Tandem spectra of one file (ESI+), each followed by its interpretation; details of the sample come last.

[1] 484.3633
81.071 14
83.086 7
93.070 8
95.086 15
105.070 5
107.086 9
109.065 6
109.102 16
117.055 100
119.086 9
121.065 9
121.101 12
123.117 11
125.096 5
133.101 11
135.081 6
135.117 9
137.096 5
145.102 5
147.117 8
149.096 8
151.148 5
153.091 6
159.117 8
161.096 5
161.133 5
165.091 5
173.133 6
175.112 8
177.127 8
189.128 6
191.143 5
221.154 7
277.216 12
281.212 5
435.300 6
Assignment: Best ion formula, uncertain: C27H50NO6+. Estimated probability 0.56. RT 11.2 min.
Fragment ions: m/z 81.071 C6H9+; m/z 83.086 C6H11+; m/z 93.070 C7H9+; m/z 95.086 C7H11+; m/z 105.070 C8H9+; m/z 107.086 C8H11+; m/z 109.065 C7H9O+; m/z 109.102 C8H13+; m/z 117.055 C5H9O3+; m/z 119.086 C9H11+; m/z 121.065 C8H9O+; m/z 121.101 C9H13+; m/z 123.117 C9H15+; m/z 125.096 C8H13O+; m/z 135.081 C9H11O+; m/z 135.117 C10H15+; m/z 137.096 C9H13O+; m/z 145.102 C11H13+; m/z 147.117 C11H15+; m/z 149.096 C10H13O+; m/z 151.148 C11H19+; m/z 153.091 C9H13O2+; m/z 159.117 C12H15+; m/z 161.096 C11H13O+; m/z 161.133 C12H17+; m/z 165.091 C10H13O2+; m/z 173.133 C13H17+; m/z 175.112 C12H15O+; m/z 177.127 C12H17O+; m/z 189.128 C13H17O+; m/z 191.143 C13H19O+; m/z 221.154 C14H21O2+; m/z 277.216 C18H29O2+; m/z 281.212 C17H29O3+

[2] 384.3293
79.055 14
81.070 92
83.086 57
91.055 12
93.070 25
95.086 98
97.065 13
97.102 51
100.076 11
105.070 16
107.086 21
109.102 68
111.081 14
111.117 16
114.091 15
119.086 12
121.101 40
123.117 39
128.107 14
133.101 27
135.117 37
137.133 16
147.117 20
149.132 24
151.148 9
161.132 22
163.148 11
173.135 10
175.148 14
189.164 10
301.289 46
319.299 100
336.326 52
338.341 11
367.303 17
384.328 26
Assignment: C23H46NOS+; most likely C23H45NOS as [M+H]+. No structure assigned. Estimated probability 0.85. RT 11.2 min.
Fragment ions: m/z 79.055 C6H7+; m/z 81.070 C6H9+; m/z 83.086 C6H11+; m/z 91.055 C7H7+; m/z 93.070 C7H9+; m/z 95.086 C7H11+; m/z 97.065 C6H9O+; m/z 97.102 C7H13+; m/z 100.076 C5H10NO+; m/z 105.070 C8H9+; m/z 107.086 C8H11+; m/z 109.102 C8H13+; m/z 111.081 C7H11O+; m/z 111.117 C8H15+; m/z 114.091 C6H12NO+; m/z 119.086 C9H11+; m/z 121.101 C9H13+; m/z 123.117 C9H15+; m/z 128.107 C7H14NO+; m/z 135.117 C10H15+; m/z 137.133 C10H17+; m/z 147.117 C11H15+; m/z 149.132 C11H17+; m/z 151.148 C11H19+; m/z 161.132 C12H17+; m/z 163.148 C12H19+; m/z 173.135 C10H21S+; m/z 175.148 C13H19+; m/z 189.164 C14H21+; m/z 301.289 C22H37+; m/z 319.299 C22H39O+; m/z 336.326 C22H42NO+; m/z 367.303 C23H43OS+; m/z 384.328 C23H46NOS+ (precursor)

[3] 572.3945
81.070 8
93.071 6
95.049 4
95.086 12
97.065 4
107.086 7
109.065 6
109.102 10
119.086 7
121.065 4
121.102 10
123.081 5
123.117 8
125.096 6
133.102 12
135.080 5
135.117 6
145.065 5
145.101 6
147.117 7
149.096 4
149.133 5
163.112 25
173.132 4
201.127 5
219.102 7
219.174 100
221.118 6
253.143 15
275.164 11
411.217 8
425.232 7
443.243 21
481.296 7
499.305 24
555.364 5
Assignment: C34H54NO6+; most likely C34H50O6 as [M+NH4]+. No structure assigned. Estimated probability 0.84. RT 11.2 min.
Fragment ions: m/z 81.070 C6H9+; m/z 93.071 C7H9+; m/z 95.049 C6H7O+; m/z 95.086 C7H11+; m/z 97.065 C6H9O+; m/z 107.086 C8H11+; m/z 109.065 C7H9O+; m/z 109.102 C8H13+; m/z 119.086 C9H11+; m/z 121.065 C8H9O+; m/z 121.102 C9H13+; m/z 123.081 C8H11O+; m/z 123.117 C9H15+; m/z 125.096 C8H13O+; m/z 135.080 C9H11O+; m/z 135.117 C10H15+; m/z 145.065 C10H9O+; m/z 145.101 C11H13+; m/z 147.117 C11H15+; m/z 149.096 C10H13O+; m/z 149.133 C11H17+; m/z 163.112 C11H15O+; m/z 173.132 C13H17+; m/z 201.127 C14H17O+; m/z 219.102 C13H15O3+; m/z 219.174 C15H23O+; m/z 221.118 C13H17O3+; m/z 253.143 C14H21O4+; m/z 275.164 C17H23O3+; m/z 443.243 C26H35O6+; m/z 499.305 C30H43O6+

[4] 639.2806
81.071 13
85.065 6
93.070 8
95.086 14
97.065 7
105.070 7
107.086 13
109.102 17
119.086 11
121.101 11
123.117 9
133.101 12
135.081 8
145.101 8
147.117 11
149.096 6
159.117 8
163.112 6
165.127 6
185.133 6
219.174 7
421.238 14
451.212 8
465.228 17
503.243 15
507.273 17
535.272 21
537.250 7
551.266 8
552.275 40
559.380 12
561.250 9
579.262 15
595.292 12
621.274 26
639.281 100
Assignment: Best ion formula, uncertain: C36H39N4O7+. Estimated probability 0.53. RT 11.4 min.
Fragment ions: m/z 81.071 C6H9+; m/z 85.065 C5H9O+; m/z 93.070 C7H9+; m/z 95.086 C7H11+; m/z 97.065 C6H9O+; m/z 105.070 C8H9+; m/z 107.086 C8H11+; m/z 109.102 C8H13+; m/z 119.086 C9H11+; m/z 121.101 C9H13+; m/z 123.117 C9H15+; m/z 135.081 C9H11O+; m/z 145.101 C11H13+; m/z 147.117 C11H15+; m/z 149.096 C10H13O+; m/z 159.117 C12H15+; m/z 163.112 C11H15O+; m/z 165.127 C11H17O+; m/z 185.133 C14H17+; m/z 219.174 C15H23O+; m/z 503.243 C31H35O6+; m/z 535.272 C33H35N4O3+; m/z 537.250 C32H33N4O4+; m/z 551.266 C33H35N4O4+; m/z 552.275 C35H38NO5+; m/z 561.250 C34H33N4O4+; m/z 579.262 C34H35N4O5+; m/z 595.292 C35H39N4O5+; m/z 639.281 C36H39N4O7+ (precursor)

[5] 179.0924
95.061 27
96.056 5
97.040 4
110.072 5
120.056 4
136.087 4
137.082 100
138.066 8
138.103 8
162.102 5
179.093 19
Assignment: C8H11N4O+; most likely C8H10N4O as [M+H]+. No structure assigned. Estimated probability 0.78. RT 11.6 min.
Fragment ions: m/z 95.061 C5H7N2+; m/z 96.056 C4H6N3+; m/z 97.040 C4H5N2O+; m/z 110.072 C5H8N3+; m/z 120.056 C6H6N3+; m/z 136.087 C7H10N3+; m/z 137.082 C6H9N4+; m/z 138.066 C6H8N3O+; m/z 179.093 C8H11N4O+ (precursor)
Candidates for C8H10N4O [M+H]+, with the chance of each: CC(=O)Nc1c(C#N)c(C)nn1C (in silico), p=11%; none of these, p=89%

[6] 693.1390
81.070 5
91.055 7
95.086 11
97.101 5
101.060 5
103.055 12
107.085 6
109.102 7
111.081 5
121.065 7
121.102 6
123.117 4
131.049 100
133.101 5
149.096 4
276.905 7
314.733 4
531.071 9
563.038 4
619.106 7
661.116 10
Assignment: Small ions: 121.065 C8H9O+, 109.102 C8H13+, 107.085 C8H11+, 103.055 C8H7+, 95.086 C7H11+, 91.055 C7H7+. Formula: undetermined. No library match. RT 11.8 min.

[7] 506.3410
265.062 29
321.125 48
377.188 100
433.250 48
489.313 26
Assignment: Tentatively bis(2,4-ditert-butylphenyl) methyl phosphate, COP(=O)(Oc1ccc(C(C)(C)C)cc1C(C)(C)C)Oc1ccc(C(C)(C)C)cc1C(C)(C)C (C29H45O4P, [M+NH4]+). Estimated probability 0.64. RT 11.8 min.
Fragment ions: m/z 265.062 C13H14O4P+; m/z 321.125 C17H22O4P+; m/z 377.188 C21H30O4P+; m/z 433.250 C25H38O4P+; m/z 489.313 C29H46O4P+
Candidates for C29H45O4P [M+NH4]+, with the chance of each: bis(2,4-ditert-butylphenyl) methyl phosphate, COP(=O)(Oc1ccc(C(C)(C)C)cc1C(C)(C)C)Oc1ccc(C(C)(C)C)cc1C(C)(C)C, p=64%; none of these, p=36%

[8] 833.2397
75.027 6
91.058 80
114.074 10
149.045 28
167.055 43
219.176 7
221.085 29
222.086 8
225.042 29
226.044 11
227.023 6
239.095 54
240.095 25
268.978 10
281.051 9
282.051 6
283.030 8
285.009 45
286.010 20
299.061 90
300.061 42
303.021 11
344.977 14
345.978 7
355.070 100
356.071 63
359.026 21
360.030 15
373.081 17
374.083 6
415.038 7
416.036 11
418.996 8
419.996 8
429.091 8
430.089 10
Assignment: Likely siloxane background ion. Estimated probability 0.95. RT 11.9 min.

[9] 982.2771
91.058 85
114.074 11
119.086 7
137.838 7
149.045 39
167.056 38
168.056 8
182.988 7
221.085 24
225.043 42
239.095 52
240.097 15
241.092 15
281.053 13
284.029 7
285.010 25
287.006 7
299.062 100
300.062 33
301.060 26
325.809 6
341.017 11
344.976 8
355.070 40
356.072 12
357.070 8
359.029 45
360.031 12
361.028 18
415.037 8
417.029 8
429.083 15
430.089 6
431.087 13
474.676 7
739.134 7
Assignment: Small ions: 149.045 C5H9O5+, 119.086 C9H11+. Formula: undetermined. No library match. RT 12.0 min.

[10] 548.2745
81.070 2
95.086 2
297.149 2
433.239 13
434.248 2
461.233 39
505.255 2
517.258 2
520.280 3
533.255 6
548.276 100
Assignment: Small ions: 95.086 C7H11+. Formula candidates: C27H44NNaO7P+, score 0.25. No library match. RT 12.0 min.

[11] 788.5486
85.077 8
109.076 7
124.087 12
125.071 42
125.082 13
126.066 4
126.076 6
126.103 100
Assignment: Small ions: 126.103 C6H12N3+, 125.082 C5H9N4+, 125.071 C6H9N2O+, 124.087 C6H10N3+, 109.076 C6H9N2+, 85.077 C4H9N2+. Formula: undetermined. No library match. RT 12.4 min.

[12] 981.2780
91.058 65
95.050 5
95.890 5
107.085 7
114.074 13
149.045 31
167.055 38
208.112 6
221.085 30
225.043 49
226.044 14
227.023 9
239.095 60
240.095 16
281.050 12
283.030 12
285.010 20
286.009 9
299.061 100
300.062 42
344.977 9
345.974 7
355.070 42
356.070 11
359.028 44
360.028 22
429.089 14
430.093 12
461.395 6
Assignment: Small ions: 149.045 C5H9O5+, 107.085 C8H11+. Formula: undetermined. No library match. RT 12.5 min.

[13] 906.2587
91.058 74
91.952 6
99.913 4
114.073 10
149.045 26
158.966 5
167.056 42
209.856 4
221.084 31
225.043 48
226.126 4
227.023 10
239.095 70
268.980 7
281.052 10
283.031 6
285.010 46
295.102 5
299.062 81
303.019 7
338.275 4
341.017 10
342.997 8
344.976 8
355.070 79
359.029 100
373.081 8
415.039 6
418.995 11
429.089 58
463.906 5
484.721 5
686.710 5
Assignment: Likely siloxane background ion. Estimated probability 0.95. RT 13.0 min.

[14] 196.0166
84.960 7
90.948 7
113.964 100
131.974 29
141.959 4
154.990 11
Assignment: Likely inorganic or metal-containing ion. Estimated probability 0.80. RT 13.1 min.

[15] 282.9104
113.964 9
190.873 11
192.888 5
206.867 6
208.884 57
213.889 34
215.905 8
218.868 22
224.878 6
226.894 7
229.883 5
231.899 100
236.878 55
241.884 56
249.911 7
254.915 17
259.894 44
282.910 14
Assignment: Likely inorganic or metal-containing ion. Estimated probability 0.80. RT 13.1 min.

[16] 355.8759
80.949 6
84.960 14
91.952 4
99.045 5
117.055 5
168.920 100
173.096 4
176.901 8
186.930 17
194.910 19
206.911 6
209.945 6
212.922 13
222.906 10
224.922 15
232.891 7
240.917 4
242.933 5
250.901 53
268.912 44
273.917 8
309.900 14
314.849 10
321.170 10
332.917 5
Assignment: Likely inorganic or metal-containing ion. Estimated probability 0.80. RT 13.2 min.

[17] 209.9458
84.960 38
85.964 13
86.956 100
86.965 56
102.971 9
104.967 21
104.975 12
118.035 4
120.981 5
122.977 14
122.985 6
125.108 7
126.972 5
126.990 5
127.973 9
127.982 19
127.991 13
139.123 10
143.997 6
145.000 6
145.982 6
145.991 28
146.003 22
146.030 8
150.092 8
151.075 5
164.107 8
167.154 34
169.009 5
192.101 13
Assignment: Likely inorganic or metal-containing ion. This scan alone may not settle the call. Estimated probability 0.78. RT 13.2 min.

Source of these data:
Source given for the study: environmental samples
Mass spectrometer: Q Exactive
Preparation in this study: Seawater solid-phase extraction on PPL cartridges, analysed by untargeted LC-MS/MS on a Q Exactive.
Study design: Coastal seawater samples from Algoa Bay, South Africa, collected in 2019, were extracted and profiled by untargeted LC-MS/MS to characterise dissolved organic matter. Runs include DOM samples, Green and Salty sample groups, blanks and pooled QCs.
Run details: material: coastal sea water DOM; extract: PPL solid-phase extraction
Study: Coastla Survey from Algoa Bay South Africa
